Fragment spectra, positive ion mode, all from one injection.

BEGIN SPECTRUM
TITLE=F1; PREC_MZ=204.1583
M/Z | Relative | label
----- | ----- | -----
86.0976 | 100 | C5H12N+
148.0770 | 60 | 
120.0813 | 28 | C8H10N+ (loss of C2H12O3)
55.0565 | 17 | 
132.1028 | 17 | C6H14NO2+ (loss of C4H8O)
77.0393 | 16 | C6H5+
186.1154 | 12 | 
105.0601 | 12 | 
188.1043 | 10 | 
174.0909 | 10 | 
144.0826 | 8 | 
104.0462 | 8 | 
73.0670 | 8 | 
160.1130 | 7 | 
END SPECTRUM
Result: C10H22NO3+; most likely C10H21NO3 as [M+H]+. No structure assigned. RT = 421 s.
Possible structures for C10H21NO3 [M+H]+ (probability): 0.15 CC(C)CC(NC(C)(C)CO)C(=O)O (in silico); 0.04 4-hydroxybutyl 2-amino-4-methylpentanoate, CC(C)CC(N)C(=O)OCCCCO; 0.81 none of these

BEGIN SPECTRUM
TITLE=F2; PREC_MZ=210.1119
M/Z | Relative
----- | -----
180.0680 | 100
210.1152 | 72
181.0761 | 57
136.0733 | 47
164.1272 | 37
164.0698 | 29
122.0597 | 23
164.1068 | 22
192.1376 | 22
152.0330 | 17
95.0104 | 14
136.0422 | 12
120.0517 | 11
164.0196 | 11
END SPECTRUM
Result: Losses from the precursor: CH2O2 to 164.1068, C2H6O to 164.0698. RT = 421 s

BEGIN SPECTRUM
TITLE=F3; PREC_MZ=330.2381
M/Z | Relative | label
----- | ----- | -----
86.0974 | 100 | C5H12N+
185.1641 | 91 | C10H21N2O+
72.0823 | 61 | 
213.1588 | 24 | C11H21N2O2+
231.1688 | 21 | 
55.0576 | 11 | 
69.0714 | 9 | 
57.0602 | 2 | 
118.0842 | 1 | 
53.0411 | 1 | 
END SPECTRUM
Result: [M+H]+ of C16H31N3O4; a weak lead is Val-Val-Ile, CCC(C)C(NC(=O)C(NC(=O)C(N)C(C)C)C(C)C)C(=O)O or something close to it. RT = 421 s.
Possible structures for C16H31N3O4 [M+H]+ (probability): 0.16 Val-Val-Ile, CCC(C)C(NC(=O)C(NC(=O)C(N)C(C)C)C(C)C)C(=O)O; 0.13 Val-Ile-Val, CCC(C)C(NC(=O)C(N)C(C)C)C(=O)NC(C(=O)O)C(C)C; 0.71 none of these

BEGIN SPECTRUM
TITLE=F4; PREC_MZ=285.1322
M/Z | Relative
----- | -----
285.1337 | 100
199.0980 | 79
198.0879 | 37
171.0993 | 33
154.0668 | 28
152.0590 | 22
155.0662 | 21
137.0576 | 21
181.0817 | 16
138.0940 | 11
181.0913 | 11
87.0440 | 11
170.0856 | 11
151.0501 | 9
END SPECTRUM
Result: Fragments with one fitting formula: 87.0440 C4H7O2+. RT = 422 s

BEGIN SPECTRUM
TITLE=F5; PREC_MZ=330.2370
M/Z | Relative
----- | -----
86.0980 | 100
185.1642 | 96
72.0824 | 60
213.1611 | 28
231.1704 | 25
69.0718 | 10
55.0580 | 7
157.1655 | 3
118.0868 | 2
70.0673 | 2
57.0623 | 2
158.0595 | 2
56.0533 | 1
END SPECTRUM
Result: Composition C16H32N3O4+; not identified further. A better scan would help confirm this. Some main peaks are unassigned, so the spectrum may be mixed. RT = 422 s

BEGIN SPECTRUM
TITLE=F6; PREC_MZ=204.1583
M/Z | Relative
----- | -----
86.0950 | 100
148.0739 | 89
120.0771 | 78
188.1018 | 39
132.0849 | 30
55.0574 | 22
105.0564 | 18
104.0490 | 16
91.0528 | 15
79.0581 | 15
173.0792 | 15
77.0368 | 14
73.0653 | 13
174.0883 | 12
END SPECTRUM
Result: Composition C10H22NO3+; not identified further. A better scan would help confirm this. RT = 423 s

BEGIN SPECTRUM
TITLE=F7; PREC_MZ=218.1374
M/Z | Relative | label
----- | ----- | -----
144.1022 | 100 | C7H14NO2+ (loss of C3H6O2)
98.0977 | 40 | 
69.0723 | 36 | 
200.1283 | 24 | C10H18NO3+ (loss of H2O)
56.0518 | 13 | 
76.0422 | 13 | 
70.0679 | 8 | 
136.0843 | 7 | 
200.0752 | 6 | 
88.0424 | 5 | 
135.0065 | 5 | 
116.9975 | 4 | 
100.1140 | 3 | 
218.1352 | 3 | 
END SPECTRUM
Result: Composition C10H20NO4+; not identified further. A better scan would help confirm this. RT = 423 s

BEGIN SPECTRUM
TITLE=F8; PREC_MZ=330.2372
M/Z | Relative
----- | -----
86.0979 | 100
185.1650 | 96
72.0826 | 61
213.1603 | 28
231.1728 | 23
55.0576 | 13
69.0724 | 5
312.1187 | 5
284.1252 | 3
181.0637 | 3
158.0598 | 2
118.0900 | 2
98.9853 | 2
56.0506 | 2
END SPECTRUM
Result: Best ion formula, uncertain: C16H32N3O4+. A better scan would help confirm this. RT = 423 s

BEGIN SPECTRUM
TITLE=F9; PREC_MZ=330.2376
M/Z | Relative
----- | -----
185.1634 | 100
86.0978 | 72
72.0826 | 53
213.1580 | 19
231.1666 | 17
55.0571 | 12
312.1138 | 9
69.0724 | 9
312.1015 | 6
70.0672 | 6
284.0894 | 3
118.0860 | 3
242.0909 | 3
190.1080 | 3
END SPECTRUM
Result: Composition C16H32N3O4+; not identified further. A better scan would help confirm this. RT = 424 s

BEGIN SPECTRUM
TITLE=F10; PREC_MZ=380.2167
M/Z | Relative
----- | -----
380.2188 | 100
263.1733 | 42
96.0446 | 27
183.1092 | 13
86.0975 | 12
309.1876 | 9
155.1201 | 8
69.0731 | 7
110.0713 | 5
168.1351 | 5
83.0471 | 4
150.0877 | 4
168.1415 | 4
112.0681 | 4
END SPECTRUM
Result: Fragments with one fitting formula: 86.0975 C5H12N+. RT = 424 s

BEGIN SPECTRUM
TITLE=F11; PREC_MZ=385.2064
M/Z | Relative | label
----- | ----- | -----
161.0915 | 100 | C6H13N2O3+
197.1233 | 72 | C5H17N4O4+
296.1652 | 52 | C17H20N4O+•
367.1613 | 50 | 
86.0973 | 48 | C5H12N+
171.1186 | 41 | 
72.0854 | 31 | 
296.1456 | 30 | 
268.1645 | 28 | C13H22N3O3+
215.1340 | 19 | 
225.1182 | 17 | C6H17N4O5+
140.0508 | 17 | 
195.0498 | 16 | 
84.0442 | 16 | C4H6NO+
END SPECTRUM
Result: Best ion formula, uncertain: C17H29N4O6+. RT = 424 s

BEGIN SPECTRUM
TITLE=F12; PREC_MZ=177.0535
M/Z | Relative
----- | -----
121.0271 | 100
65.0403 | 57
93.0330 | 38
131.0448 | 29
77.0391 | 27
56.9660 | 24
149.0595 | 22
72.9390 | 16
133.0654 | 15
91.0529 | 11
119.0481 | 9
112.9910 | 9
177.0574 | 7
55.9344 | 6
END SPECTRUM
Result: Best ion formula, uncertain: C10H9O3+. RT = 425 s

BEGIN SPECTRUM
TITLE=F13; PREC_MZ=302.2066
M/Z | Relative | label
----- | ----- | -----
72.0830 | 100 | 
143.1186 | 45 | C7H15N2O+
132.1021 | 42 | C6H14NO2+
203.1394 | 41 | C9H19N2O3+ (loss of C5H9NO)
171.1130 | 34 | C8H15N2O2+
86.0975 | 24 | C5H12N+
55.0572 | 20 | 
157.1363 | 6 | 
284.0883 | 5 | 
284.1237 | 3 | 
256.1471 | 3 | 
185.1592 | 3 | 
168.0678 | 3 | 
164.1066 | 3 | 
END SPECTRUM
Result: C14H28N3O4+; most likely C14H27N3O4 as [M+H]+. No structure assigned. RT = 426 s.
Possible structures for C14H27N3O4 [M+H]+ (probability): 0.17 Ala-Val-Ile, CCC(C)C(NC(=O)C(NC(=O)C(C)N)C(C)C)C(=O)O; 0.12 Ala-Val-Leu, CC(C)CC(NC(=O)C(NC(=O)C(C)N)C(C)C)C(=O)O; 0.71 none of these

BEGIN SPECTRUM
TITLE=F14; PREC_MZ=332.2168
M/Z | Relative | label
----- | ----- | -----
233.1481 | 100 | C10H21N2O4+ (loss of C5H9NO)
72.0818 | 78 | C4H10N+
201.1224 | 57 | C9H17N2O3+
173.1260 | 56 | 
74.0609 | 53 | C3H8NO+
86.0983 | 47 | 
132.0976 | 47 | 
56.0547 | 25 | 
128.1013 | 24 | 
128.1107 | 23 | 
197.1227 | 22 | 
155.1153 | 20 | 
143.1176 | 19 | C7H15N2O+
187.1483 | 16 | C14H19+
END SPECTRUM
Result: C15H30N3O5+; most likely C15H29N3O5 as [M+H]+. No structure assigned. Class: Polypeptides. A better scan would help confirm this. RT = 426 s.
Possible structures for C15H29N3O5 [M+H]+ (probability): 0.12 Val-Thr-Leu, CC(C)CC(NC(=O)C(NC(=O)C(N)C(C)C)C(C)O)C(=O)O; 0.05 Val-Thr-Ile, CCC(C)C(NC(=O)C(NC(=O)C(N)C(C)C)C(C)O)C(=O)O; 0.83 none of these

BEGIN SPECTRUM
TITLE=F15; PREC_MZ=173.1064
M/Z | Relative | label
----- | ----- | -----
144.0810 | 100 | C10H10N+ (loss of CH3N)
143.0706 | 29 | 
128.0495 | 12 | C9H6N+ (loss of C2H7N)
77.0387 | 11 | C6H5+ (loss of C5H8N2)
127.0517 | 11 | 
115.0541 | 11 | C9H7+ (loss of C2H6N2)
90.9017 | 10 | 
116.0580 | 7 | 
91.0560 | 6 | 
51.0267 | 5 | 
55.9380 | 5 | 
103.0498 | 3 | 
117.0661 | 3 | 
76.0188 | 2 | 
END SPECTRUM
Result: Composition C11H13N2+; not identified further. Class: Indoles and derivatives. A better scan would help confirm this. RT = 428 s

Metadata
Source given for the study: vinegar
Instrument: Agilent 5977B,  TripleTOF5600
Material: commercial vinegar
Title: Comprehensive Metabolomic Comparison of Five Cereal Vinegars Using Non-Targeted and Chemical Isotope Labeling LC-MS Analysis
